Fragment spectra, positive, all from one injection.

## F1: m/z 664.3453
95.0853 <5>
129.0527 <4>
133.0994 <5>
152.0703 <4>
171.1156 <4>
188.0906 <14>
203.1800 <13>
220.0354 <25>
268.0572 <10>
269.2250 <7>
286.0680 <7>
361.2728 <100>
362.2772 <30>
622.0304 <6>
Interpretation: Ion C31H55NO12P+, likely [M+H]+ of C31H54NO12P; structure open. Eluted at 6.1 min.
Structure candidates for C31H54NO12P [M+H]+, most likely first: CCCCCC=CCC=CCC=CCC=CCCCC(=O)OC(CO)COP(=O)(O)OCCNCC1(O)OCC(O)C(O)C1O (in silico) (15%) | CCCCCC=CCC=CCC=CCC=CCCCC(=O)OCC(O)COP(=O)(O)OCCNCC1(O)OCC(O)C(O)C1O (in silico) (5%) | none of these (80%)
Annotated peaks: 361.2728: C23H37O3+ | 286.0680: C8H17NO8P+ | 269.2250: C20H29+ | 268.0572: C8H15NO7P+ | 220.0354: C7H11NO5P+ | 188.0906: C8H14NO4+ | 152.0703: C8H10NO2+ | 95.0853: C7H11+

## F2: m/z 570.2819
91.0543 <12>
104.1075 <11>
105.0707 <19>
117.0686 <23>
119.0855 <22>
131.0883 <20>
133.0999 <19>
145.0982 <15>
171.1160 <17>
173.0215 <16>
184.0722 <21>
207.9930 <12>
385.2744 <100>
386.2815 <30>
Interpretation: Probably LPS 22:6, C28H44NO9P, as [M+H]+. Eluted at 6.3 min.
Annotated peaks: 386.2815: C21H41NO3P+ (loss of C7H4O6) | 385.2744: C25H37O3+ (loss of C3H8NO6P) | 184.0722: C5H15NO4P+ | 171.1160: C13H15+ | 133.0999: C10H13+ | 119.0855: C9H11+ | 117.0686: C9H9+ | 104.1075: C5H14NO+ | 91.0543: C7H7+

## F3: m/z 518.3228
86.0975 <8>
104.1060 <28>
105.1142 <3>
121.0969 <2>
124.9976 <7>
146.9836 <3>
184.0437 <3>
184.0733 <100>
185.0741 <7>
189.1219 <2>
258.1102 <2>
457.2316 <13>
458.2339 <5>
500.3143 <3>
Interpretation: Ion C26H49NO7P+, likely [M+H]+ of C26H48NO7P; structure open. Class: Glycerophospholipids. Eluted at 6.3 min.
Annotated peaks: 184.0733: C5H15NO4P+ | 104.1060: C5H14NO+

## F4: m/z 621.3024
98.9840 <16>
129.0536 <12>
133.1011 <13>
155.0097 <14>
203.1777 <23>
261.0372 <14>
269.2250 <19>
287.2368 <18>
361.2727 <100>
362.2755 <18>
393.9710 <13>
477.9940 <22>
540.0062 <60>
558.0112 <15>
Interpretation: Tentatively the lipid LPI 20:4 (C29H49O12P, [M+H]+). Eluted at 6.3 min.
Annotated peaks: 361.2727: C23H37O3+ | 287.2368: C20H31O+ | 269.2250: C20H29+ | 261.0372: C6H14O9P+ | 155.0097: C3H8O5P+ | 133.1011: C10H13+ | 129.0536: C6H9O3+ | 98.9840: H4O4P+

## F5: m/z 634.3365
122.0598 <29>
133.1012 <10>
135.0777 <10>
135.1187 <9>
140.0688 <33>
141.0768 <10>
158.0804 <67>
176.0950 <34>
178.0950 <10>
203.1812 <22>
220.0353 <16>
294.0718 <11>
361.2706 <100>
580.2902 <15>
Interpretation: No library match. Formula: undetermined. Small ions: 133.1012 C10H13+, 122.0598 C7H8NO+. Eluted at 6.3 min.

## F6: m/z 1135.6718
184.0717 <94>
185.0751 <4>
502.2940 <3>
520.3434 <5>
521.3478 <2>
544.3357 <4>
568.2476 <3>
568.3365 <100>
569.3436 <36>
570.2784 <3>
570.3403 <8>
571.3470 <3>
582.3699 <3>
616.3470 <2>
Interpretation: Ion formula probably C60H101N2O14P2+. Some main peaks are unassigned, so the spectrum may be mixed. Eluted at 6.4 min.

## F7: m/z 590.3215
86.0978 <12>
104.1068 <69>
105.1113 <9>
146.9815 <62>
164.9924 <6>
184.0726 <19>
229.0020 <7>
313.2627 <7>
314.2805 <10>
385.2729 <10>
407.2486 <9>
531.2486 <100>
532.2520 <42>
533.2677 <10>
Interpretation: Tentatively the lipid LPC 22:6 (C30H50NO7P, [M+Na]+). Eluted at 6.5 min.
Annotated peaks: 531.2486: C27H41NaO7P+ (loss of C3H9N) | 385.2729: C25H37O3+ | 314.2805: C20H37NNa+ | 229.0020: C10H7NaO3P+ | 164.9924: C2H7NaO5P+ | 146.9815: C2H5NaO4P+ | 104.1068: C5H14NO+

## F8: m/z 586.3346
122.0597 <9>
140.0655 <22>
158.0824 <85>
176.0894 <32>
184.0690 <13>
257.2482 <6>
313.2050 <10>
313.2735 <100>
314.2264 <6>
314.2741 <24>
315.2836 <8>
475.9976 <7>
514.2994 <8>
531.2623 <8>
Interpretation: Ion formula probably C26H53NO11P+. This scan alone may not settle the call. Eluted at 6.5 min.

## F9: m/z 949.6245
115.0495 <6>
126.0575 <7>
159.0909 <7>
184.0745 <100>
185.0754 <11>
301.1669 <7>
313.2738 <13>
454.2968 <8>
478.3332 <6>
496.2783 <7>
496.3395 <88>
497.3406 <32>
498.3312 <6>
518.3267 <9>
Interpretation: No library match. Formula: undetermined. Small ions: 159.0909 C10H11N2+, 115.0495 C4H7N2O2+. Eluted at 6.6 min.

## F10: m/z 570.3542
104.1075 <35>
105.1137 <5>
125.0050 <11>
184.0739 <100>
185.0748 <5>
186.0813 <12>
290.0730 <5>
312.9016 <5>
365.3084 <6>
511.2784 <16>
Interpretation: The ion is C30H53NO7P+. This scan alone may not settle the call. Eluted at 7.0 min.

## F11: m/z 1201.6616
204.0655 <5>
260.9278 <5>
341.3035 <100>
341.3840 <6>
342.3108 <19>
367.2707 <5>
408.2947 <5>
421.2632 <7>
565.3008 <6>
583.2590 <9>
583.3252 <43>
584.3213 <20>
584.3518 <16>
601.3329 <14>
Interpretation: Ion formula probably C54H107O24P2+. Eluted at 7.1 min.
Annotated peaks: 341.3035: C21H41O3+ | 260.9278: C3H2O12P+

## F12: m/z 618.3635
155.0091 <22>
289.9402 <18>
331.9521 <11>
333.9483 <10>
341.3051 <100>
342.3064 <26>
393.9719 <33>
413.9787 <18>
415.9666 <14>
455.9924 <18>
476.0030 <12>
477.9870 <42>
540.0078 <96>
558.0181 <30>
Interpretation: Probably LPI 18:0, C27H53O12P, as [M+NH4]+. Some main peaks are unassigned, so the spectrum may be mixed. Eluted at 7.3 min.

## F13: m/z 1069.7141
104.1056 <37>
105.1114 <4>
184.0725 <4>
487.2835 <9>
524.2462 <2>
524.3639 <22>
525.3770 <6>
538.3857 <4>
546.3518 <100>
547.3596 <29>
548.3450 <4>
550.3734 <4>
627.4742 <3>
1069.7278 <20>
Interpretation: Ion formula probably C52H108N2NaO14P2+. This scan alone may not settle the call. Some main peaks are unassigned, so the spectrum may be mixed. Eluted at 7.4 min.

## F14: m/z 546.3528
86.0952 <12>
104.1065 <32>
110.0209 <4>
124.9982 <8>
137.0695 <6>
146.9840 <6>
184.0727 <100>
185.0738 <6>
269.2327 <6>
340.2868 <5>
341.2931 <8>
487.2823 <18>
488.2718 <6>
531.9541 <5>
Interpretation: Ion C28H53NO7P+, likely [M+H]+ of C28H52NO7P; structure open. Class: Glycerophospholipids. Eluted at 7.5 min.
Annotated peaks: 487.2823: C25H44O7P+ (loss of C3H9N) | 184.0727: C5H15NO4P+ | 146.9840: C4H4O4P+ | 104.1065: C5H14NO+

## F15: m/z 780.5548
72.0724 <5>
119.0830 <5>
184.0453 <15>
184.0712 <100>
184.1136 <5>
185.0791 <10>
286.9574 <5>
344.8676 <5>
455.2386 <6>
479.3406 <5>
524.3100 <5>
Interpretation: Ion formula probably C44H79NO8P+. Eluted at 7.6 min.

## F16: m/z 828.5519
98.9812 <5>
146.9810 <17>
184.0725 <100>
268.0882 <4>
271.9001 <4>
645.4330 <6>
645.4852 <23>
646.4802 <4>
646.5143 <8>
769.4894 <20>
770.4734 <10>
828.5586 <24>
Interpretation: Ion formula probably C48H79NO8P+. This scan alone may not settle the call. Eluted at 7.9 min.
Annotated peaks: 828.5586: precursor | 770.4734: C44H69NO8P+ (loss of C4H10) | 184.0725: C5H15NO4P+

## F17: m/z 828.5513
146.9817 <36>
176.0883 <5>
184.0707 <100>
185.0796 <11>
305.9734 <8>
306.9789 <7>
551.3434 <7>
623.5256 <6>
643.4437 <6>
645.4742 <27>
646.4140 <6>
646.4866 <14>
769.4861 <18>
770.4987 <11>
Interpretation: The ion is C48H79NO8P+. Eluted at 8.0 min.

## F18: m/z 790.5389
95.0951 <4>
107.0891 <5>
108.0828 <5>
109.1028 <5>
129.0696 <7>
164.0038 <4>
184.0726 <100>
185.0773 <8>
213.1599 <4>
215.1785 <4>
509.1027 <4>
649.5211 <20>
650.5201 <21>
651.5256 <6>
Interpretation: The ion is C45H77NO8P+. Class: Glycerophospholipids. This scan alone may not settle the call. Eluted at 8.4 min.
Annotated peaks: 184.0726: C5H15NO4P+ | 129.0696: C10H9+

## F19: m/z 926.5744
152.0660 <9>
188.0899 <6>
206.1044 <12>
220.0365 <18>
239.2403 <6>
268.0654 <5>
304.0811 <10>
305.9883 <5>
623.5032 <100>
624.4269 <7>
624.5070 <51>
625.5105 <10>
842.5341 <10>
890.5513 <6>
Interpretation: [M+H]+ of C49H84NO13P; a weak lead is CCC=CCC=CCC=CCC=CCC=CCC=CCCC(=O)OC(COC(=O)CCCCCCCCCCCCCCC)COP(=O)(O)OCCNCC1(O)OCC(O)C(O)C1O or something close to it. Class: Glycerophospholipids. Eluted at 8.7 min.
Structure candidates for C49H84NO13P [M+H]+, most likely first: CCC=CCC=CCC=CCC=CCC=CCC=CCCC(=O)OC(COC(=O)CCCCCCCCCCCCCCC)COP(=O)(O)OCCNCC1(O)OCC(O)C(O)C1O (54%) | none of these (46%)
Annotated peaks: 890.5513: C49H81NO11P+ (loss of 2 H2O) | 842.5341: C48H77NO9P+ (loss of CH8O4) | 623.5032: C41H67O4+ | 304.0811: C15H14NO6+ | 268.0654: C8H14NO9+ | 220.0365: C7H11NO5P+

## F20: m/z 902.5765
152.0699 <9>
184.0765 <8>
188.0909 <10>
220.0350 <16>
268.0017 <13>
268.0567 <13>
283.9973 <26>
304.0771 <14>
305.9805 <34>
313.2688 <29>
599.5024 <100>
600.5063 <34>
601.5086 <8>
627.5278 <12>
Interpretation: [M+H]+ of C47H84NO13P; a weak lead is CCCCCC=CCC=CCC=CCC=CCCCC(=O)OC(COC(=O)CCCCCCCCCCCCCCC)COP(=O)(O)OCCNCC1(O)OCC(O)C(O)C1O or something close to it. Class: Glycerophospholipids. Eluted at 9.5 min.
Structure candidates for C47H84NO13P [M+H]+, most likely first: CCCCCC=CCC=CCC=CCC=CCCCC(=O)OC(COC(=O)CCCCCCCCCCCCCCC)COP(=O)(O)OCCNCC1(O)OCC(O)C(O)C1O (52%) | none of these (48%)
Annotated peaks: 599.5024: C39H67O4+ | 304.0771: C8H19NO9P+ | 268.0567: C8H15NO7P+ | 220.0350: C11H8O5+• | 188.0909: C8H14NO4+ | 152.0699: C8H10NO2+

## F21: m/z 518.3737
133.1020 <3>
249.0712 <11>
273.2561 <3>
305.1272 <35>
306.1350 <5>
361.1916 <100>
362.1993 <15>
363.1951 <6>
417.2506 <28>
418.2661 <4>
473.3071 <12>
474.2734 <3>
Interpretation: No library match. Formula candidates: C33H48N3O2+, score 0.14. Eluted at 9.5 min.

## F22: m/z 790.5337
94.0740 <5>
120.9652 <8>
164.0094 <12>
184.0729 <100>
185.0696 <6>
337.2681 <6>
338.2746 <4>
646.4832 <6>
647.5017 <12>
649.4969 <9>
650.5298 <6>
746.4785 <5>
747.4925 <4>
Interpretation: Ion formula probably C45H77NO8P+. Class: Glycerophospholipids. Eluted at 9.6 min.
Annotated peaks: 747.4925: C43H72O8P+ (loss of C2H5N) | 646.4832: C42H64NO4+ (loss of C3H13O4P) | 184.0729: C5H15NO4P+ | 164.0094: C4H7NO4P+

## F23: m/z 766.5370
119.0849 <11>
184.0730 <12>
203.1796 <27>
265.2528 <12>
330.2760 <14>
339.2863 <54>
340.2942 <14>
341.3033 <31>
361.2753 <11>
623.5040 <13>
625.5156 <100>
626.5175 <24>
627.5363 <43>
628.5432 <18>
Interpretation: The ion is C43H77NO8P+. Eluted at 9.9 min.

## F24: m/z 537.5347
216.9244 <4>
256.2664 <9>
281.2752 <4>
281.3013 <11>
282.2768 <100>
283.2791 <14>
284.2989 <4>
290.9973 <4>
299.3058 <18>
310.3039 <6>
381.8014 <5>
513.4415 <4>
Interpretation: The ion is C34H69N2O2+. This scan alone may not settle the call. Eluted at 10.1 min.

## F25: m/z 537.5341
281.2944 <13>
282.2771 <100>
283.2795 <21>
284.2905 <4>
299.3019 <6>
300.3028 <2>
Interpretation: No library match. Formula candidates: C34H69N2O2+, score 0.41. Eluted at 10.2 min.

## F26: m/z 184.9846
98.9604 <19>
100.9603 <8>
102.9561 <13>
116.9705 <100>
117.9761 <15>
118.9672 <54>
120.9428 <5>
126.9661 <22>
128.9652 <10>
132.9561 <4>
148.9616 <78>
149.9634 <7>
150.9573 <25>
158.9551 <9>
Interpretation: Reads as inorganic or metal-containing ion. Eluted at 13.3 min.

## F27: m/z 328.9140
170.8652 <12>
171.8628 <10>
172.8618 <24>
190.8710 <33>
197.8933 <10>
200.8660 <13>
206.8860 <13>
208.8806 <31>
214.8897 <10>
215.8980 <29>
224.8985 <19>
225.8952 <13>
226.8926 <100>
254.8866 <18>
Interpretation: Reads as inorganic or metal-containing ion. Eluted at 14.0 min.

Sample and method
Source: Mus musculus
Instrument: maXis
Sample metadata: treatment: antibiotics and bile acid gavage; material: liver
Title: Antibiotic Mice Liver data
MassIVE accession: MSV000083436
